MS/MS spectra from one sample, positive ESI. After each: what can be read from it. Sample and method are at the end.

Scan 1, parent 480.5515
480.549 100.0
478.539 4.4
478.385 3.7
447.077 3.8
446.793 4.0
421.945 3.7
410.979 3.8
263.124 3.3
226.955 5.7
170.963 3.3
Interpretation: Ion formula probably C33H70N+. A better scan would help confirm this. Retention time: 714 s.

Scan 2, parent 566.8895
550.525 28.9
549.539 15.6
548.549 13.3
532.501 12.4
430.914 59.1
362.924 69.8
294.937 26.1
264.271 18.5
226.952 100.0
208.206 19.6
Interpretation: Reads as inorganic or metal-containing ion. A better scan would help confirm this. Retention time: 644 s.

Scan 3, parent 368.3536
368.353 98.6 = C23H46NO2+ precursor
366.376 4.9
327.344 24.8
326.343 50.1 = C21H44NO+ (C2H2O lost)
309.336 9.0
309.157 4.8
308.331 16.5 = C21H42N+ (C2H4O2 lost)
283.318 24.5
282.316 100.0 = C19H40N+ (C4H6O2 lost)
184.889 6.0
Interpretation: C23H46NO2+; most likely C23H45NO2 as [M+H]+. No structure assigned. Retention time: 681 s.

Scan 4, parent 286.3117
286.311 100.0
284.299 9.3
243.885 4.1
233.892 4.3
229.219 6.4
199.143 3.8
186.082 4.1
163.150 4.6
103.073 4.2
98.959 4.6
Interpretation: Ion formula C18H40NO+; adduct and structure open. A better scan would help confirm this. Retention time: 602 s.

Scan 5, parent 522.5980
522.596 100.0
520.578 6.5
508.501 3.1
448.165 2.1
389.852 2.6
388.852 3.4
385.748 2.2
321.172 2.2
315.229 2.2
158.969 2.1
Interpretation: Ion formula probably C36H76N+. Retention time: 572 s.

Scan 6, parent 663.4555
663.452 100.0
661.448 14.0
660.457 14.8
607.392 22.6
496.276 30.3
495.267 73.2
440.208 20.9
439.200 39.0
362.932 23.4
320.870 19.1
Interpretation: Ion formula C42H64O4P+; adduct and structure open. Retention time: 726 s.

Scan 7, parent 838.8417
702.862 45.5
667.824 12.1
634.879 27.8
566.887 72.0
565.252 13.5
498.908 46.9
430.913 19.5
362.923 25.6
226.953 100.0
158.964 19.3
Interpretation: Reads as salt cluster ion (C12H8O20F6Na11+). A better scan would help confirm this. Retention time: 719 s.

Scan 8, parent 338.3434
338.340 100.0 = C22H44NO+ precursor
321.315 20.2 = C22H41O+ (NH3 lost)
303.302 18.5 = C22H39+ (H2O + NH3 lost)
298.314 10.7 = C19H40NO+ (C3H4 lost)
240.230 13.3 = C15H30NO+ (C7H14 lost)
177.167 10.1
157.149 10.9
135.121 10.5
125.133 14.9 = C9H17+
121.105 9.7
Interpretation: Ion formula probably C22H44NO+. Retention time: 620 s.

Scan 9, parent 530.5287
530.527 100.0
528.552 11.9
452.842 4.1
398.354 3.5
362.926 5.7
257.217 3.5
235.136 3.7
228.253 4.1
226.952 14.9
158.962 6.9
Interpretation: Ion formula probably C34H69NNaO+. This ion alone may not settle the call. Retention time: 699 s.

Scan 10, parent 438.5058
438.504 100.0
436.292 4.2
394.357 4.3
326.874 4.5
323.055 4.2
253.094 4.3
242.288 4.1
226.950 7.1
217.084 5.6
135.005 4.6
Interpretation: Ion formula probably C30H64N+. A better scan would help confirm this. Retention time: 703 s.

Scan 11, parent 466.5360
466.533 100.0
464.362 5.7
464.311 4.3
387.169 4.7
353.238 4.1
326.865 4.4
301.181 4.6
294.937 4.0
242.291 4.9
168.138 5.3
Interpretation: Ion formula probably C32H68N+. A better scan would help confirm this. Retention time: 723 s.

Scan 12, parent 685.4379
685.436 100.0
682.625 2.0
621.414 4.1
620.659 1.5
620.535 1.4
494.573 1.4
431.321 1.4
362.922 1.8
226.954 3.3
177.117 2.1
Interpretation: Ion formula C42H63NaO4P+; adduct and structure open. This ion alone may not settle the call. Retention time: 723 s.

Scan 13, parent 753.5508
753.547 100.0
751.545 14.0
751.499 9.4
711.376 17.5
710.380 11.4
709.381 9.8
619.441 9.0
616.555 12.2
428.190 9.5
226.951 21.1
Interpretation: Ion formula probably C41H78NaO10+. This ion alone may not settle the call. Retention time: 659 s.

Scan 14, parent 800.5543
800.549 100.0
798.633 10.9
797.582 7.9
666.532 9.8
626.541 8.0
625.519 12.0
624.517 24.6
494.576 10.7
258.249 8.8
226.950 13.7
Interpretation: Ion formula probably C43H78NO12+. This ion alone may not settle the call. Retention time: 588 s.

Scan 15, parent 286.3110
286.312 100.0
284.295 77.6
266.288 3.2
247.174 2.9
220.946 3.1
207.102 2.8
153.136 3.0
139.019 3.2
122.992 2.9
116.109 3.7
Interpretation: Ion formula C18H40NO+; adduct and structure open. A better scan would help confirm this. Retention time: 556 s.

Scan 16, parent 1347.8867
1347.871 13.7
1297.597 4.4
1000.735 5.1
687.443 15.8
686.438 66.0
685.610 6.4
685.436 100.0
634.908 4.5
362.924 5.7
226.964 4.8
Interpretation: Ion formula probably C84H126NaO8P2+. This ion alone may not settle the call. Much of the strong signal is not assigned to this ion. Retention time: 729 s.

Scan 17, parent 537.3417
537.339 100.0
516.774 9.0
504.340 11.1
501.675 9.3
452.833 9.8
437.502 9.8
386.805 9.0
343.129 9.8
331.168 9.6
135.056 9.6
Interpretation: Ion formula probably C28H50NaO8+. This ion alone may not settle the call. Retention time: 372 s.

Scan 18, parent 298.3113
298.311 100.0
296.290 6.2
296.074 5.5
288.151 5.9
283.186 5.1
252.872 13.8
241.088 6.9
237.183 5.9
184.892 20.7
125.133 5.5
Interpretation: Ion formula probably C19H40NO+. Retention time: 639 s.

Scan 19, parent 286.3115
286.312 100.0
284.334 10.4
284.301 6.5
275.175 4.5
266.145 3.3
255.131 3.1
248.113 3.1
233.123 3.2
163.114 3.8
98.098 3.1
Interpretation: Ion formula C18H40NO+; adduct and structure open. A better scan would help confirm this. Retention time: 424 s.

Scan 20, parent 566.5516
550.539 17.3
549.545 47.0
548.538 100.0 = C36H70NO2+ (H2O lost)
532.856 15.4
532.362 12.2
430.918 15.0
264.268 22.4 = C18H34N+
226.951 16.0
208.206 36.2 = C14H26N+
196.204 14.7 = C13H26N+
Interpretation: C36H72NO3+; most likely C36H71NO3 as [M+H]+. No structure assigned. Class: Sphingolipids. Retention time: 601 s.

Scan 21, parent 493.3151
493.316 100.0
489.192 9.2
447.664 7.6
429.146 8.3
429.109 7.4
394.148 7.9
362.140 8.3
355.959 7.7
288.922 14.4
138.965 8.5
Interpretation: Ion formula C26H46NaO7+; adduct and structure open. This ion alone may not settle the call. Retention time: 374 s.

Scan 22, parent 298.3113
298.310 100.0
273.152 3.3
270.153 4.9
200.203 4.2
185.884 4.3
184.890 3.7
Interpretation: Ion formula probably C19H40NO+. Retention time: 605 s.

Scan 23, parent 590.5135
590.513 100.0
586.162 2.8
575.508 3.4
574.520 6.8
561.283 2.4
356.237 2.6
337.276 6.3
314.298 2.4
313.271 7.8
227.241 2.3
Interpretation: Ion formula C35H69NNaO4+; adduct and structure open. This ion alone may not settle the call. Retention time: 557 s.

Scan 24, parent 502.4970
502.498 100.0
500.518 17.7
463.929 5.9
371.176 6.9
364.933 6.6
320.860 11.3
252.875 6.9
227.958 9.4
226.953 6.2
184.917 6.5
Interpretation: Ion formula probably C32H65NNaO+. This ion alone may not settle the call. Retention time: 720 s.

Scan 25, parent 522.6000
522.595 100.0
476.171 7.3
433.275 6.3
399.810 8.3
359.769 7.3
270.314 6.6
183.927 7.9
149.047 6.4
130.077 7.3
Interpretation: Ion formula probably C36H76N+. A better scan would help confirm this. Retention time: 541 s.

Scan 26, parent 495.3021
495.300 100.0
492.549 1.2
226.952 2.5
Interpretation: Ion formula C29H45NaO3P+; adduct and structure open. This ion alone may not settle the call. Retention time: 617 s.

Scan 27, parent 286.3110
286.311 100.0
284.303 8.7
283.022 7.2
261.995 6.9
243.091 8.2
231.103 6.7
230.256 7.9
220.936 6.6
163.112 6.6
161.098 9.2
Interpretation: Ion formula probably C18H40NO+. A better scan would help confirm this. Retention time: 392 s.

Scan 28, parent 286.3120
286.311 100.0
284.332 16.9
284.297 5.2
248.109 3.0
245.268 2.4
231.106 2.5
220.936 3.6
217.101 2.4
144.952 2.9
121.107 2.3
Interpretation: Ion formula probably C18H40NO+. A better scan would help confirm this. Retention time: 458 s.

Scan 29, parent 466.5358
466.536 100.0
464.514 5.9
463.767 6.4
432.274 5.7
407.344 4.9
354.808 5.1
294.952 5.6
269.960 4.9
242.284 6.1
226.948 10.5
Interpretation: Ion formula probably C32H68N+. A better scan would help confirm this. Retention time: 693 s.

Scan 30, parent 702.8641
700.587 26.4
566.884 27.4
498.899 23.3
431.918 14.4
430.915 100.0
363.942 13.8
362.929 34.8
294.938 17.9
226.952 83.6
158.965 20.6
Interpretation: Reads as salt cluster ion (C10H6O16F6Na9+). Retention time: 744 s.

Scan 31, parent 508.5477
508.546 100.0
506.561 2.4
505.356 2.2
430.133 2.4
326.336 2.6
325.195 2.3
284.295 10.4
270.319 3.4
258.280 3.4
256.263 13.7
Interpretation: Ion formula probably C34H70NO+. A better scan would help confirm this. Retention time: 699 s.

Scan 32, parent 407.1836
407.182 21.4 = C23H28NaO5+ precursor
405.192 5.7
395.797 4.7
259.130 9.0
242.122 25.1
241.121 100.0
223.187 4.1
190.059 7.4
189.052 42.2 = C9H10NaO3+
91.059 4.0
Interpretation: C23H28NaO5+; most likely C23H28O5 as [M+Na]+. No structure assigned. Retention time: 449 s.

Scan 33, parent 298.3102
298.310 22.5 = C19H40NO+ precursor
296.111 5.5
258.269 12.1
257.265 31.3
256.264 100.0 = C16H34NO+ (C3H6 lost)
253.255 4.9 = C17H33O+ (C2H7N lost)
252.885 5.6
230.876 6.4
Interpretation: C19H40NO+; most likely C19H39NO as [M+H]+. No structure assigned. A better scan would help confirm this. Retention time: 574 s.
Possible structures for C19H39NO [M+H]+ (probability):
- Palmitoylisopropylamide, CCCCCCCCCCCCCCCC(=O)NC(C)C: 30%
- Hexadecanoic acid propylamide, CCCCCCCCCCCCCCCC(=O)NCCC: 3%
- other: 67%

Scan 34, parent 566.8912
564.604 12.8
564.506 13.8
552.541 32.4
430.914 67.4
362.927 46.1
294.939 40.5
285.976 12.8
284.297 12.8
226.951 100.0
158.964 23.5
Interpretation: Reads as inorganic or metal-containing ion. A better scan would help confirm this. Retention time: 665 s.

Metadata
Organism: Cyanobacteria
MS platform: maXis
Preparation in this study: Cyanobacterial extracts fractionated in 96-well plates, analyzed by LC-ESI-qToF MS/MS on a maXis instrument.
Sample: method: LC-ESI-qToF MS/MS, maXis
Title: Cyanobacteria
Accession: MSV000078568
